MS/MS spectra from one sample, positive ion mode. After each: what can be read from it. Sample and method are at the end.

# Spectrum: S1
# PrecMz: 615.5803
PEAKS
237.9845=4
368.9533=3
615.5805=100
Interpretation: Likely inorganic or metal-containing ion. This scan alone may not settle the call. (p = 0.78). It comes off at 711 s.

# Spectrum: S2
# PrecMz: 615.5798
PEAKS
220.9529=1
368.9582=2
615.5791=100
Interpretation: Likely inorganic or metal-containing ion. This scan alone may not settle the call. (p = 0.78). It comes off at 712 s.

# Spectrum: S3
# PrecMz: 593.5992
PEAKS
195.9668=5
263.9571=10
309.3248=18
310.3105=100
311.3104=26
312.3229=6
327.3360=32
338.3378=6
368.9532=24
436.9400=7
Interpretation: [M+H]+ of C38H76N2O2; probably CCCCCCCCCCCCCCCCCC(=O)NCCNC(=O)CCCCCCCCCCCCCCCCC or a near isomer. (p = 0.74). It comes off at 718 s.
Assigned peaks: 309.3248 = C20H41N2+; 310.3105 = C20H40NO+; 312.3229 = C20H42NO+; 327.3360 = C20H43N2O+; 338.3378 = C22H44NO+
Candidates for C38H76N2O2 [M+H]+, with the chance of each: CCCCCCCCCCCCCCCCCC(=O)NCCNC(=O)CCCCCCCCCCCCCCCCC, p=0.74; something else, p=0.26

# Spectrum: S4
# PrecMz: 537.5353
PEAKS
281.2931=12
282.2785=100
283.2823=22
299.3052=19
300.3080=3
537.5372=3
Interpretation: Tentatively N-[2-(hexadecanoylamino)ethyl]hexadecanamide, CCCCCCCCCCCCCCCC(=O)NCCNC(=O)CCCCCCCCCCCCCCC or a related isomer (C34H68N2O2, [M+H]+). (p = 0.68). It comes off at 719 s.
Assigned peaks: 281.2931 = C18H37N2+; 282.2785 = C18H36NO+; 299.3052 = C18H39N2O+; 537.5372 = precursor
Candidates for C34H68N2O2 [M+H]+, with the chance of each: N-[2-(hexadecanoylamino)ethyl]hexadecanamide, CCCCCCCCCCCCCCCC(=O)NCCNC(=O)CCCCCCCCCCCCCCC, p=0.68; something else, p=0.32

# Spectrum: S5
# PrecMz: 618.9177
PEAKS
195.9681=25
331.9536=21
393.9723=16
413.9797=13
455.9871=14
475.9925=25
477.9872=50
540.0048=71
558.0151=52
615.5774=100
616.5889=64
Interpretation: Likely inorganic or metal-containing ion. This scan alone may not settle the call. (p = 0.78). It comes off at 731 s.

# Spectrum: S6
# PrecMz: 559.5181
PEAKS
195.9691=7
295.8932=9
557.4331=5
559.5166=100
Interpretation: Likely inorganic or metal-containing ion. This scan alone may not settle the call. (p = 0.75). It comes off at 750 s.

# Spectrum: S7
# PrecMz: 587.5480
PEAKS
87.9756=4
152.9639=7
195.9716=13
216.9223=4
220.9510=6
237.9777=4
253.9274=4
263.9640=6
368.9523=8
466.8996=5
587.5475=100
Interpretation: Likely inorganic or metal-containing ion. (p = 0.80). It comes off at 783 s.

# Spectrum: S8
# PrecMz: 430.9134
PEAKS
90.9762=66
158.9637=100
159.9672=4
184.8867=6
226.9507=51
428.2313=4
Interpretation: Likely inorganic or metal-containing ion. (p = 0.80). It comes off at 790 s.

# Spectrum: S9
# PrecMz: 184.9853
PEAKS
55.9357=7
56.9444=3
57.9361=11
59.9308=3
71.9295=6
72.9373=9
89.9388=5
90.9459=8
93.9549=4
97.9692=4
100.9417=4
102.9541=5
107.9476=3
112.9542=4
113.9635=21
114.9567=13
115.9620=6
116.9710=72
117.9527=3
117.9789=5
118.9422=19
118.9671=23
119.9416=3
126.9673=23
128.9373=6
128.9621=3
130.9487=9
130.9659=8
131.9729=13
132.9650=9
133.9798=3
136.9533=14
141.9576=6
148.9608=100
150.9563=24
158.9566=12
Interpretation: Likely inorganic or metal-containing ion. (p = 0.80). It comes off at 795 s.

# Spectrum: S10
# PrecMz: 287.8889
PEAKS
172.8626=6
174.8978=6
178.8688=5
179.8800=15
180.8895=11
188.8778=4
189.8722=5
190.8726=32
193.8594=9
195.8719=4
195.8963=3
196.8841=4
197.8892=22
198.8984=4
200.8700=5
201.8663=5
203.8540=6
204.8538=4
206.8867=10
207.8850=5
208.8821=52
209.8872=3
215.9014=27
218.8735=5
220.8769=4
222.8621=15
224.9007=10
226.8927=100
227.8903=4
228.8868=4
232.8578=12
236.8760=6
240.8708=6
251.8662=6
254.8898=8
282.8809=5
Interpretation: Likely inorganic or metal-containing ion. (p = 0.80). It comes off at 798 s.

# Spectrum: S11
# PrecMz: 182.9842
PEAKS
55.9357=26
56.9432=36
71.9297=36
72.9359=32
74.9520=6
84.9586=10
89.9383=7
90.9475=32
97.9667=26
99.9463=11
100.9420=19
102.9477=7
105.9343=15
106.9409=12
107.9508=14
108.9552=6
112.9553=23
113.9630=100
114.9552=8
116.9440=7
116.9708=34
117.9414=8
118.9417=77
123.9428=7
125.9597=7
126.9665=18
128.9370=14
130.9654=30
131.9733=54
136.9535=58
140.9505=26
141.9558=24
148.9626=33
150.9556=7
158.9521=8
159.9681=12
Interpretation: Likely inorganic or metal-containing ion. (p = 0.80). It comes off at 801 s.

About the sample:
Source given for the study: food metagenome
MS platform: maXis
Study design: Food and beverage samples (tea, coffee, tomato, meat, milk and yogurt) were profiled by untargeted LC-MS/MS as part of a FoodOmics class project. The design is mainly a survey of food types, with some time-course tomato samples.
Method: C18 reversed-phase UHPLC, maXis Impact, positive mode
Material: coffee
Extract: ethanol
Project: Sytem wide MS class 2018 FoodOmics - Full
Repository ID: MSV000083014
